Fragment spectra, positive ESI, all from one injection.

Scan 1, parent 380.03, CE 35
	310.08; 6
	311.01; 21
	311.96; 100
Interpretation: Likely inorganic or metal-containing ion. A better scan would help confirm this. Retention time: 34.7 min.

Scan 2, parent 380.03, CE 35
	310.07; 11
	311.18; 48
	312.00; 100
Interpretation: Likely inorganic or metal-containing ion. A better scan would help confirm this. Retention time: 34.7 min.

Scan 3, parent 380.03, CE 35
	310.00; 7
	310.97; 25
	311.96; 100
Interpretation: Likely inorganic or metal-containing ion. Retention time: 34.7 min.

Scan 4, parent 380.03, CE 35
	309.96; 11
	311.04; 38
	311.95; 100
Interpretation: Likely inorganic or metal-containing ion. A better scan would help confirm this. Retention time: 34.8 min.

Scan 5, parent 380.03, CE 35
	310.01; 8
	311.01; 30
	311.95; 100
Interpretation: Likely inorganic or metal-containing ion. A better scan would help confirm this. Retention time: 34.8 min.

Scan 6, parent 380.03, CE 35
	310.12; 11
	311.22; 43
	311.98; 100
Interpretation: Likely inorganic or metal-containing ion. A better scan would help confirm this. Retention time: 34.8 min.

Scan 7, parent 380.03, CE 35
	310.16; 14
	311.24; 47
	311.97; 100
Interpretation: Likely inorganic or metal-containing ion. A better scan would help confirm this. Retention time: 34.9 min.

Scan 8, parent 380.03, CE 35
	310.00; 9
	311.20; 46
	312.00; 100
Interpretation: Likely inorganic or metal-containing ion. A better scan would help confirm this. Retention time: 34.9 min.

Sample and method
Source given for the study: Spinacia oleracea
Mass spectrometer: LTQ-FT (Thermo Fisher Scientific)
This injection: tissue: leaf; organism: Spinacia oleracea; cultivar: Nihon; treatment: UV cut film
